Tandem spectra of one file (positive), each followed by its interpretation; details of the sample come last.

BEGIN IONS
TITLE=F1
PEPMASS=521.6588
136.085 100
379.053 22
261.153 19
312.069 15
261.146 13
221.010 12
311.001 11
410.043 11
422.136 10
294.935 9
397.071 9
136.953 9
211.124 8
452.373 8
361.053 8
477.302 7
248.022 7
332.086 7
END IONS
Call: Reads as multiply charged ion. This ion alone may not settle the call. tR 625 s. CE 15.

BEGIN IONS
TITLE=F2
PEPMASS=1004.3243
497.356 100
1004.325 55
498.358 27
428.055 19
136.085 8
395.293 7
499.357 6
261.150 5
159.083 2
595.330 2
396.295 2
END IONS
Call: Ion formula probably C37H65N7O17P3S+. This scan alone may not settle the call. tR 629 s. CE 15.
Fragment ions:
- 136.085 C7H10N3+
- 1004.325 precursor
Ranked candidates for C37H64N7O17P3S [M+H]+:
- hexadecenoyl-CoA, CCCCCCCCCC=CCCCCC(=O)SCCNC(=O)CCNC(=O)C(O)C(C)(C)COP(=O)(O)OP(=O)(O)OCC1OC(n2cnc3c(N)ncnc32)C(O)C1OP(=O)(O)O, p=0.28
- hexadec-11-enoyl-CoA, CCCCC=CCCCCCCCCCC(=O)SCCNC(=O)CCNC(=O)C(O)C(C)(C)COP(=O)(O)OP(=O)(O)OCC1OC(n2cnc3c(N)ncnc32)C(O)C1OP(=O)(O)O, p=0.04
- something else, p=0.68

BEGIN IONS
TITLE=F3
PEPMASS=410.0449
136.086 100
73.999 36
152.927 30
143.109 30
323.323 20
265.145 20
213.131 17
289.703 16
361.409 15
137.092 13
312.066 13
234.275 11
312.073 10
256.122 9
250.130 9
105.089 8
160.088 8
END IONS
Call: Mass differences fit H3PO4 to 312.066. tR 627 s. CE 15.

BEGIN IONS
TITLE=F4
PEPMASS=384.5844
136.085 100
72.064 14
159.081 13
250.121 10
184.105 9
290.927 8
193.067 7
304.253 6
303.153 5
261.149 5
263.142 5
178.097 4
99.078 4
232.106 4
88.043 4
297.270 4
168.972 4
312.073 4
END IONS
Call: Reads as multiply charged ion. This ion alone may not settle the call. tR 630 s. CE 15.

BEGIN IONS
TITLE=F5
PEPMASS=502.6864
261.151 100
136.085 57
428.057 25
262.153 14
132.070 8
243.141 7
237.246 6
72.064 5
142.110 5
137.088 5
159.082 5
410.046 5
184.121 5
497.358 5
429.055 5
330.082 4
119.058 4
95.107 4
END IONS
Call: Reads as multiply charged ion. This ion alone may not settle the call. tR 628 s. CE 15.

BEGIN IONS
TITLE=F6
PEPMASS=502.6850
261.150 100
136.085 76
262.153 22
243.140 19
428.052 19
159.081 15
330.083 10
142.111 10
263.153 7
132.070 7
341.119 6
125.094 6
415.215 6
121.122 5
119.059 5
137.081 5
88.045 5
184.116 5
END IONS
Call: Reads as multiply charged ion. This ion alone may not settle the call. tR 618 s. CE 15.

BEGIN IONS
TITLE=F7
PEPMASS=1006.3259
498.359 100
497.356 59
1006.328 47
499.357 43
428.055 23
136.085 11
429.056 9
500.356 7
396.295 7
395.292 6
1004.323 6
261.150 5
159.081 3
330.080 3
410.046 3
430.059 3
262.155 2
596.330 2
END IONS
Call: Ion formula probably C37H65N7O17P3S+. What was isolated is the M+2 isotope of that ion. tR 621 s. CE 15.

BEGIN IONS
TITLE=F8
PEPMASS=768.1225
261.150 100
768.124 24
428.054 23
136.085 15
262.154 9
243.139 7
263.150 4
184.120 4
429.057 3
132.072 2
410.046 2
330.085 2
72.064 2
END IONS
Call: [M+H]+ of C21H36N7O16P3S, probably Coenzyme a, CC(C)(COP(=O)(O)OP(=O)(O)OCC1OC(n2cnc3c(N)ncnc32)C(O)C1OP(=O)(O)O)C(O)C(=O)NCCC(=O)NCCS. This scan alone may not settle the call. tR 621 s. CE 15.
Fragment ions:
- 136.085 C7H10N3+
- 768.124 precursor
Ranked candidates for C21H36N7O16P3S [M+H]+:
- Coenzyme a, CC(C)(COP(=O)(O)OP(=O)(O)OCC1OC(n2cnc3c(N)ncnc32)C(O)C1OP(=O)(O)O)C(O)C(=O)NCCC(=O)NCCS, p=0.72
- CC(C)(COP(=O)(O)OP(=O)(O)OCC1OC(n2cnc3c(N)ncnc32)C(OP(=O)(O)O)C1O)C(O)C(=O)NCCC(=O)NCCS, p=0.08
- CC(C)(CC(O)C(=O)NCCC(=O)NCCS)OP(=O)(O)OP(=O)(O)OCC1OC(n2cnc3c(N)ncnc32)C(O)C1OP(=O)(O)O, p=0.06
- CC(C)(COP(=O)(OCC1OC(n2cnc3c(N)ncnc32)C(O)C1OP(=O)(O)O)OP(=O)(O)O)C(O)C(=O)NCCC(=O)NCCS, p=0.04
- something else, p=0.10

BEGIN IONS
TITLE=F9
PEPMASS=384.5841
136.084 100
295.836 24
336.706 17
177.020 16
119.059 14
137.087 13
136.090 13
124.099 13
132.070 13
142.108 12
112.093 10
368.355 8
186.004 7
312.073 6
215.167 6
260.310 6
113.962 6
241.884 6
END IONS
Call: Reads as multiply charged ion. This ion alone may not settle the call. tR 619 s. CE 15.

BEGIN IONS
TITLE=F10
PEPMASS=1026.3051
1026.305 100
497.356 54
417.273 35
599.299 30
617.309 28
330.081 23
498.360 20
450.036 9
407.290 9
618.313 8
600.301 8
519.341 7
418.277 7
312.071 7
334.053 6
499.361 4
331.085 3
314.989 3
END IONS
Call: Ion formula probably C37H64N7NaO17P3S+. This ion alone may not settle the call. tR 624 s. CE 15.

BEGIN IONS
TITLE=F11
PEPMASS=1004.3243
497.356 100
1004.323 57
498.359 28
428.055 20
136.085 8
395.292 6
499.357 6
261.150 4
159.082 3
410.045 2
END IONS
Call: Ion formula probably C37H65N7O17P3S+. This scan alone may not settle the call. tR 630 s. CE 15.
Fragment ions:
- 136.085 C7H10N3+
- 1004.323 precursor

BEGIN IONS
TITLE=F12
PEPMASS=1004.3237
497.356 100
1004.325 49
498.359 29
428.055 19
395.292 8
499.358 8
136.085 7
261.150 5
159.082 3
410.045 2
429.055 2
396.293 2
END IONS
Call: Ion formula probably C37H65N7O17P3S+. Class: Fatty Acyls. This scan alone may not settle the call. tR 619 s. CE 15.
Fragment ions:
- 136.085 C7H10N3+
- 1004.325 precursor

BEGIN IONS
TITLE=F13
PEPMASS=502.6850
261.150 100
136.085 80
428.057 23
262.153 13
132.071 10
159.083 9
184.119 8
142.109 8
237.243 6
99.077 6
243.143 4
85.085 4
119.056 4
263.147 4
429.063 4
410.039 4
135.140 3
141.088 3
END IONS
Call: Reads as multiply charged ion. This ion alone may not settle the call. tR 619 s. CE 15.

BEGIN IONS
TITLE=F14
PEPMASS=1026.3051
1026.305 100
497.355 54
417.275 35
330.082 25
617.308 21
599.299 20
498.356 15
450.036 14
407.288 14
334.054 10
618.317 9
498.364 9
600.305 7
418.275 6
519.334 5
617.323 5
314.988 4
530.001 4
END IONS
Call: Ion C37H64N7NaO17P3S+, likely [M+Na]+ of C37H64N7O17P3S; structure open. This ion alone may not settle the call. tR 623 s. CE 15.

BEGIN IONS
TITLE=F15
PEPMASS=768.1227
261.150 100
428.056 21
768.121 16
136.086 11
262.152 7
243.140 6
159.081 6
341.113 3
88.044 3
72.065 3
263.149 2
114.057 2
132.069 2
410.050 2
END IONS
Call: [M+H]+ of C21H36N7O16P3S, probably Coenzyme a, CC(C)(COP(=O)(O)OP(=O)(O)OCC1OC(n2cnc3c(N)ncnc32)C(O)C1OP(=O)(O)O)C(O)C(=O)NCCC(=O)NCCS. Class: Purine nucleotides. This scan alone may not settle the call. tR 630 s. CE 15.
Fragment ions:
- 136.086 C7H10N3+
- 768.121 precursor
Ranked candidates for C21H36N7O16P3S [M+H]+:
- Coenzyme a, CC(C)(COP(=O)(O)OP(=O)(O)OCC1OC(n2cnc3c(N)ncnc32)C(O)C1OP(=O)(O)O)C(O)C(=O)NCCC(=O)NCCS, p=0.73
- CC(C)(COP(=O)(O)OP(=O)(O)OCC1OC(n2cnc3c(N)ncnc32)C(OP(=O)(O)O)C1O)C(O)C(=O)NCCC(=O)NCCS, p=0.08
- CC(C)(CC(O)C(=O)NCCC(=O)NCCS)OP(=O)(O)OP(=O)(O)OCC1OC(n2cnc3c(N)ncnc32)C(O)C1OP(=O)(O)O, p=0.06
- CC(C)(COP(=O)(OCC1OC(n2cnc3c(N)ncnc32)C(O)C1OP(=O)(O)O)OP(=O)(O)O)C(O)C(=O)NCCC(=O)NCCS, p=0.04
- something else, p=0.09

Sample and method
Acquired on: Waters SYNAPT G2-S
